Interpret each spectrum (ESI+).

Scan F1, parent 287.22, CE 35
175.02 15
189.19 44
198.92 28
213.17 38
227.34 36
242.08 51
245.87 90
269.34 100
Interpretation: Best ion formula, uncertain: C16H31O4+. This spectrum alone may not be enough to confirm it. tR 2204 s.

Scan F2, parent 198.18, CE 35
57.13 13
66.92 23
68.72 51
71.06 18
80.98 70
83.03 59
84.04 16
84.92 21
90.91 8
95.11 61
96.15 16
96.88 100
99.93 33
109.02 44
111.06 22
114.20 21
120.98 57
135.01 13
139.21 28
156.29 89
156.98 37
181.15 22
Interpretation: Best ion formula, uncertain: C12H24NO+. This spectrum alone may not be enough to confirm it. The spectrum may be mixed. tR 2189 s.

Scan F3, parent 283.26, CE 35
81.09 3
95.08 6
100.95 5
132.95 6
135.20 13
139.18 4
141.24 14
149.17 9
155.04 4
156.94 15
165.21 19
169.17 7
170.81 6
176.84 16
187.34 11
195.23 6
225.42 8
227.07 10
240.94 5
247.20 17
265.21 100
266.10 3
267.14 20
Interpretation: Best ion formula, uncertain: C18H35O2+. This spectrum alone may not be enough to confirm it. The spectrum may be mixed. tR 2249 s.

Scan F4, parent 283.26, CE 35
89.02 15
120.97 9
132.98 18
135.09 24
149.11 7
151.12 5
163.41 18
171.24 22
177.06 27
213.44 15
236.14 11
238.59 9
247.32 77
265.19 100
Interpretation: Best ion formula, uncertain: C18H35O2+. This spectrum alone may not be enough to confirm it. tR 2279 s.

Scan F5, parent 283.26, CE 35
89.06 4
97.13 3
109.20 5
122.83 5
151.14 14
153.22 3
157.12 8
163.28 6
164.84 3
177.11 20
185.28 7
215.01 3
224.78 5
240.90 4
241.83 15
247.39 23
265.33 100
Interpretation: Best ion formula, uncertain: C18H35O2+. This spectrum alone may not be enough to confirm it. tR 2159 s.

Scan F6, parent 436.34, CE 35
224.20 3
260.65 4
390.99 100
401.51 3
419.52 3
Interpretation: Best ion formula, uncertain: C26H46NO4+. This spectrum alone may not be enough to confirm it. tR 2210 s.

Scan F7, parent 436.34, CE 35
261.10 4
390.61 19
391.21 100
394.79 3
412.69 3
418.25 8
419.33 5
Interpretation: Best ion formula, uncertain: C26H46NO4+. This spectrum alone may not be enough to confirm it. tR 2287 s.

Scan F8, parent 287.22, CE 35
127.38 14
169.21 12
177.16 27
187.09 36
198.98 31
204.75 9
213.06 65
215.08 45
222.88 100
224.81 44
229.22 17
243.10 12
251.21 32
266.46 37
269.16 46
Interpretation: Best ion formula, uncertain: C16H31O4+. This spectrum alone may not be enough to confirm it. tR 2206 s.

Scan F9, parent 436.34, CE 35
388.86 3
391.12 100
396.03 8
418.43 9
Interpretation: Best ion formula, uncertain: C26H46NO4+. This spectrum alone may not be enough to confirm it. tR 2312 s.

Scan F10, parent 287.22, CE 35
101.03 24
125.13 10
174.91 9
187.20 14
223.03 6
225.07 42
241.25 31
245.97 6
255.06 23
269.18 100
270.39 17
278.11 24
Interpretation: Best ion formula, uncertain: C16H31O4+. This spectrum alone may not be enough to confirm it. tR 2257 s.

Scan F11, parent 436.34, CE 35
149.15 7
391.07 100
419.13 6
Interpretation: Best ion formula, uncertain: C26H46NO4+. This spectrum alone may not be enough to confirm it. tR 2241 s.

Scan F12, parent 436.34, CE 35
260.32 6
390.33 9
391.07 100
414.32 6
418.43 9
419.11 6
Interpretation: Best ion formula, uncertain: C26H46NO4+. This spectrum alone may not be enough to confirm it. tR 2213 s.

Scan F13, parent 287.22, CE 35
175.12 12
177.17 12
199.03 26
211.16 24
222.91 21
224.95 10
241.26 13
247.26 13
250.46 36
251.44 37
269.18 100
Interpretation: Best ion formula, uncertain: C16H31O4+. This spectrum alone may not be enough to confirm it. tR 2177 s.

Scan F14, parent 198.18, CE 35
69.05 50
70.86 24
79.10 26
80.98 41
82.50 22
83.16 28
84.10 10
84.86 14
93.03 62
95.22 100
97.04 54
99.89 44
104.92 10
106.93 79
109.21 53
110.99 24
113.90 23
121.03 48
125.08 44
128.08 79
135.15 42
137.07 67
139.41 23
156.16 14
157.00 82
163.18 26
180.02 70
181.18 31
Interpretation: Best ion formula, uncertain: C12H24NO+. This spectrum alone may not be enough to confirm it. tR 2162 s.

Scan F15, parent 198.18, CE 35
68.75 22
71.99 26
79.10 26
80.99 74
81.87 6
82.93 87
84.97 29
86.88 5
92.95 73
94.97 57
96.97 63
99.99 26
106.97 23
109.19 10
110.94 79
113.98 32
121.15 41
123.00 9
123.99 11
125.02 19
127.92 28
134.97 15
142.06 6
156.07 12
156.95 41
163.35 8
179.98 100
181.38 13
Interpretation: Best ion formula, uncertain: C12H24NO+. This spectrum alone may not be enough to confirm it. tR 2212 s.

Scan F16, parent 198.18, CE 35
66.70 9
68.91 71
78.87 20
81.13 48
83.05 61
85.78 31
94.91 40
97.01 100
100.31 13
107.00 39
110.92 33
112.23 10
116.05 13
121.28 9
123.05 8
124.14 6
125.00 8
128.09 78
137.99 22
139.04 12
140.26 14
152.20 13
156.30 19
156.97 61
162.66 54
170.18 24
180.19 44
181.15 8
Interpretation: Best ion formula, uncertain: C12H24NO+. This spectrum alone may not be enough to confirm it. tR 2165 s.

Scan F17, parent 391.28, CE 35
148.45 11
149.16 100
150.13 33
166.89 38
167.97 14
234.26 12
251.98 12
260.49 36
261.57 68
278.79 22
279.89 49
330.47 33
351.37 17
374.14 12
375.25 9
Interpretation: Best ion formula, uncertain: C24H39O4+. This spectrum alone may not be enough to confirm it. tR 2190 s.

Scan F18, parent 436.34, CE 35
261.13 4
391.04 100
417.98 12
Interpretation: Best ion formula, uncertain: C26H46NO4+. This spectrum alone may not be enough to confirm it. tR 2265 s.

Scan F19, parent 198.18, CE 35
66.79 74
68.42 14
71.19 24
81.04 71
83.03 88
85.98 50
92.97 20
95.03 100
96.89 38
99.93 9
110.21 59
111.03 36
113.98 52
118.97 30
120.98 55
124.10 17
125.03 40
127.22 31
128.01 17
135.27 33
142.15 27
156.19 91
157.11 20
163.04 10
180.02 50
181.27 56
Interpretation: Best ion formula, uncertain: C12H24NO+. This spectrum alone may not be enough to confirm it. tR 2138 s.

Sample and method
Mass spectrometer: LTQ-FT (Thermo Fisher Scientific)
This injection: blank injection
Dataset: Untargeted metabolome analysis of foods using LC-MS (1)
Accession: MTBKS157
